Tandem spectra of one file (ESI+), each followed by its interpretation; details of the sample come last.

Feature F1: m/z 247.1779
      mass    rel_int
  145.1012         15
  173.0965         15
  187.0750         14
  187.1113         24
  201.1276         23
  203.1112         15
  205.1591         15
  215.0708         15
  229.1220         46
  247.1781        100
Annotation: Unassigned. Elutes at 491 s.

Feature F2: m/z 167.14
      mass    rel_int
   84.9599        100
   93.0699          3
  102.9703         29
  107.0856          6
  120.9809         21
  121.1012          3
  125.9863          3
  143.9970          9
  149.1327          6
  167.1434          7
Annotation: By mass alone: 107.0856 C8H11+. Elutes at 494 s.

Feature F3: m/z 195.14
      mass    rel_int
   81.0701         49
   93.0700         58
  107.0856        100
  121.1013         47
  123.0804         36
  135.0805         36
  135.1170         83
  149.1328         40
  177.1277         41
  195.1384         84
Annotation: By mass alone: 149.1328 C11H17+, 135.1170 C10H15+, 135.0805 C9H11O+, 121.1013 C9H13+, 107.0856 C8H11+, 93.0700 C7H9+, 81.0701 C6H9+. Elutes at 494 s.

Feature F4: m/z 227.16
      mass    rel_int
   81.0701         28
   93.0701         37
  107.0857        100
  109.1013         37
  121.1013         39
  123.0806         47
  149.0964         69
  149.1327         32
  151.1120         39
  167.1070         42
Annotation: Unassigned. Elutes at 494 s.

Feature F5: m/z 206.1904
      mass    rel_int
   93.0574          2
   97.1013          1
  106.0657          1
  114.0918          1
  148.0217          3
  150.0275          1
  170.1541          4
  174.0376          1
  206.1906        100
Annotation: By mass alone: 106.0657 C7H8N+, 97.1013 C7H13+. Elutes at 495 s.

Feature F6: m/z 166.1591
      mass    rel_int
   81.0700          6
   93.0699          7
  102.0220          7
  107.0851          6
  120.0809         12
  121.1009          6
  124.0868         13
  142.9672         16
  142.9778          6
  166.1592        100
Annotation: By mass alone: 121.1009 C9H13+, 107.0851 C8H11+, 93.0699 C7H9+, 81.0700 C6H9+. Elutes at 495 s.

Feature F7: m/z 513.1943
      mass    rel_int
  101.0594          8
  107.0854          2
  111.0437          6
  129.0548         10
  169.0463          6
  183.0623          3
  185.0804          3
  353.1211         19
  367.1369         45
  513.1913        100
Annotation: By mass alone: 129.0548 C6H9O3+, 107.0854 C8H11+, 101.0594 C5H9O2+. Elutes at 496 s.

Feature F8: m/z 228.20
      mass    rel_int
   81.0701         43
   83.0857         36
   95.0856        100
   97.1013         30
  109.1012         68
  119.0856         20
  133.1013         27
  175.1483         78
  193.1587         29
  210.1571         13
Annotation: Unknown. Elutes at 500 s.

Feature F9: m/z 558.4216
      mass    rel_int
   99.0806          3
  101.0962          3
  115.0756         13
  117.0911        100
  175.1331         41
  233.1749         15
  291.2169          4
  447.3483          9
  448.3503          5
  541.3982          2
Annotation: By mass alone: 117.0911 C6H13O2+, 115.0756 C6H11O2+. Elutes at 501 s.

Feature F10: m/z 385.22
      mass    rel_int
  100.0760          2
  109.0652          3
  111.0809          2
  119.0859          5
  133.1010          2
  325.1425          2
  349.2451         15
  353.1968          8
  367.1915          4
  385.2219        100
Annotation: By mass alone: 133.1010 C10H13+, 119.0859 C9H11+, 111.0809 C7H11O+, 109.0652 C7H9O+, 100.0760 C5H10NO+. Elutes at 503 s.

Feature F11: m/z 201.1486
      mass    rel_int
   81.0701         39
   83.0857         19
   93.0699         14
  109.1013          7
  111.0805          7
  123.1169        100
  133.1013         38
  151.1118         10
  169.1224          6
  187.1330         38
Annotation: By mass alone: 169.1224 C10H17O2+, 123.1169 C9H15+, 111.0805 C7H11O+, 109.1013 C8H13+, 83.0857 C6H11+, 81.0701 C6H9+. Elutes at 504 s.

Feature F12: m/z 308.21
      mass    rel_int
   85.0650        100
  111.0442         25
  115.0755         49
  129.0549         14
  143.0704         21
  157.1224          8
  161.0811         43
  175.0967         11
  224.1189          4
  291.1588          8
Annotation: By mass alone: 157.1224 C9H17O2+, 115.0755 C6H11O2+, 85.0650 C5H9O+. Elutes at 504 s.

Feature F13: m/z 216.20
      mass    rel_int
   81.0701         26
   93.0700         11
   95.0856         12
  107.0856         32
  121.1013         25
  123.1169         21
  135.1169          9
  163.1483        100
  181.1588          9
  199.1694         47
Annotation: Unassigned. Elutes at 506 s.

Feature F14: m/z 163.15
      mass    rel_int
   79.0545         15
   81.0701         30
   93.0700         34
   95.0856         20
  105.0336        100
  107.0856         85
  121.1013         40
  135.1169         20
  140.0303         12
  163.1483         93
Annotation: By mass alone: 135.1169 C10H15+, 121.1013 C9H13+, 107.0856 C8H11+, 95.0856 C7H11+, 93.0700 C7H9+, 81.0701 C6H9+, 79.0545 C6H7+. Elutes at 507 s.

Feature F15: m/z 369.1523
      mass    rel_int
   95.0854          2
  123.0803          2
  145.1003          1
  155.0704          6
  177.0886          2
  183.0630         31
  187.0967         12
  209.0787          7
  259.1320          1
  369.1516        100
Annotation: By mass alone: 155.0704 C8H11O3+, 123.0803 C8H11O+, 95.0854 C7H11+. Elutes at 509 s.

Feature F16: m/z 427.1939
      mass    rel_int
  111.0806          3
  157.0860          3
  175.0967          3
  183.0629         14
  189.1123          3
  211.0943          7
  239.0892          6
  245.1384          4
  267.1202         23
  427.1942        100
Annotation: By mass alone: 157.0860 C8H13O3+, 111.0806 C7H11O+. Elutes at 510 s.

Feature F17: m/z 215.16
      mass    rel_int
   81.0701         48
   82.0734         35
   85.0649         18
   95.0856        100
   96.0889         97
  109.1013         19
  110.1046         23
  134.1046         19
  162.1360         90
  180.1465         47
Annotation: No confident match or formula. Elutes at 511 s.

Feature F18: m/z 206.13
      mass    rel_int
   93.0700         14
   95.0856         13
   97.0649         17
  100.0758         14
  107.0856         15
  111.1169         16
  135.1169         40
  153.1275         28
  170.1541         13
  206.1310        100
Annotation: By mass alone: 170.1541 C10H20NO+, 153.1275 C10H17O+, 135.1169 C10H15+, 111.1169 C8H15+, 107.0856 C8H11+, 100.0758 C5H10NO+, 97.0649 C6H9O+, 95.0856 C7H11+, 93.0700 C7H9+. Elutes at 512 s.

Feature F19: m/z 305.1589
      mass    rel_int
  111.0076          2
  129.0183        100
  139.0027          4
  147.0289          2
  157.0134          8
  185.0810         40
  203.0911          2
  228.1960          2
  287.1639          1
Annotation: By mass alone: 129.0183 C5H5O4+. Elutes at 512 s.

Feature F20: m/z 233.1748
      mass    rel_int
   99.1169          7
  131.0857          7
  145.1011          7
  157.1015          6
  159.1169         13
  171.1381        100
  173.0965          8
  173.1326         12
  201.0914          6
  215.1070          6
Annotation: By mass alone: 171.1381 C10H19O2+, 99.1169 C7H15+. Elutes at 513 s.

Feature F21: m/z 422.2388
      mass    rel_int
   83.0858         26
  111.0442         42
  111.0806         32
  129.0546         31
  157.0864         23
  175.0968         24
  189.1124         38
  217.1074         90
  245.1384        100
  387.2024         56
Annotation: By mass alone: 157.0864 C8H13O3+, 129.0546 C6H9O3+, 111.0806 C7H11O+, 111.0442 C6H7O2+, 83.0858 C6H11+. Elutes at 514 s.

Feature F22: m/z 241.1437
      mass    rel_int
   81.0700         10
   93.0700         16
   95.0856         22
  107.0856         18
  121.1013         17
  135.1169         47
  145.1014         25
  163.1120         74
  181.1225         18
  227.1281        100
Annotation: By mass alone: 163.1120 C11H15O+, 135.1169 C10H15+, 121.1013 C9H13+, 107.0856 C8H11+, 95.0856 C7H11+, 93.0700 C7H9+, 81.0700 C6H9+. Elutes at 514 s.

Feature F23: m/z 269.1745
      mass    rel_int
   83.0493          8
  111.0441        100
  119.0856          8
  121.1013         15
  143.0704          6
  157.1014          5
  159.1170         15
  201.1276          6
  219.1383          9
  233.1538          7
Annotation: By mass alone: 143.0704 C7H11O3+, 121.1013 C9H13+, 119.0856 C9H11+, 111.0441 C6H7O2+, 83.0493 C5H7O+. Elutes at 515 s.

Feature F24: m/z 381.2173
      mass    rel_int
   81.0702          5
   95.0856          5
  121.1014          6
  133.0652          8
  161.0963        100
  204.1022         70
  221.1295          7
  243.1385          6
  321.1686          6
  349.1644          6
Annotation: By mass alone: 121.1014 C9H13+, 95.0856 C7H11+, 81.0702 C6H9+. Elutes at 515 s.

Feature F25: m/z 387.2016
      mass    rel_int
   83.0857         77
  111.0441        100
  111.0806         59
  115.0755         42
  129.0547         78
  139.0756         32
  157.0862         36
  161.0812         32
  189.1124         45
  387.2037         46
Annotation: By mass alone: 161.0812 C7H13O4+, 157.0862 C8H13O3+, 129.0547 C6H9O3+, 115.0755 C6H11O2+, 111.0806 C7H11O+, 111.0441 C6H7O2+, 83.0857 C6H11+. Elutes at 517 s.

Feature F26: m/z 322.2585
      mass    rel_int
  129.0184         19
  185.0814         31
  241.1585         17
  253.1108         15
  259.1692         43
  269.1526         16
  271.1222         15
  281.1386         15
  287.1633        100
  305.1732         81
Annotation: Not annotated. Elutes at 518 s.

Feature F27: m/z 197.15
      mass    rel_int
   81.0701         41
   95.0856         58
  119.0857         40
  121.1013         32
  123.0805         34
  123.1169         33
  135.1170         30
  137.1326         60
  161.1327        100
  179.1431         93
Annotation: Not annotated. Elutes at 519 s.

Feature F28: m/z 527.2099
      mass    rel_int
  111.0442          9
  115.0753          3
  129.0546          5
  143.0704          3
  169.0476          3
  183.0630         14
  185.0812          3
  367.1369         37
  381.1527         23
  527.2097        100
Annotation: By mass alone: 143.0704 C7H11O3+, 129.0546 C6H9O3+, 115.0753 C6H11O2+, 111.0442 C6H7O2+. Elutes at 519 s.

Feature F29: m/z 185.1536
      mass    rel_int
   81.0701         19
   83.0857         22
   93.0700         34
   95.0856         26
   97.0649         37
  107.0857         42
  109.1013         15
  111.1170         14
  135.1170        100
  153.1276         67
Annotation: By mass alone: 153.1276 C10H17O+, 111.1170 C8H15+, 109.1013 C8H13+, 97.0649 C6H9O+, 95.0856 C7H11+, 83.0857 C6H11+, 81.0701 C6H9+. Elutes at 521 s.

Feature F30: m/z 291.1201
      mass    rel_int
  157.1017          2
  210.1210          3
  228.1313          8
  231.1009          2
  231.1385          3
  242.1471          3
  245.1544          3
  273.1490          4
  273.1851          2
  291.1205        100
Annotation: Unassigned. Elutes at 522 s.

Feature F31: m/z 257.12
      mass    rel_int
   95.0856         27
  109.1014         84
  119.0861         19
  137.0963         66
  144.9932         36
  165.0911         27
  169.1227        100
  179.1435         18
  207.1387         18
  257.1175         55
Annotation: By mass alone: 169.1227 C10H17O2+, 137.0963 C9H13O+, 119.0861 C9H11+, 109.1014 C8H13+, 95.0856 C7H11+. Elutes at 526 s.

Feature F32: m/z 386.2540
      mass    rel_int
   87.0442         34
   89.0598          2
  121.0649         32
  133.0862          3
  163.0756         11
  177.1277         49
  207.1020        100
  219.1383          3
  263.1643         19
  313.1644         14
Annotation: By mass alone: 121.0649 C8H9O+, 87.0442 C4H7O2+. Elutes at 526 s.

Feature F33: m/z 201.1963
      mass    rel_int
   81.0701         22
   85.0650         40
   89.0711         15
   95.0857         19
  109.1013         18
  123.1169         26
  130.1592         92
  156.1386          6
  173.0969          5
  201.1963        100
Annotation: By mass alone: 156.1386 C9H18NO+, 130.1592 C8H20N+, 89.0711 C3H9N2O+, 85.0650 C5H9O+. Elutes at 527 s.

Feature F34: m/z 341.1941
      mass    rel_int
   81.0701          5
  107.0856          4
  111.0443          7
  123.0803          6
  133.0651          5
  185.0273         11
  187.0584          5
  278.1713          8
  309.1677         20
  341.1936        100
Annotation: By mass alone: 123.0803 C8H11O+, 111.0443 C6H7O2+, 107.0856 C8H11+, 81.0701 C6H9+. Elutes at 528 s.

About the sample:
Source given for the study: environmental samples
Instrument: Q Exactive
Method: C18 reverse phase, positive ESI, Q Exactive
Latitude and longitude as deposited: 34.85 N, 121.40 W
Study: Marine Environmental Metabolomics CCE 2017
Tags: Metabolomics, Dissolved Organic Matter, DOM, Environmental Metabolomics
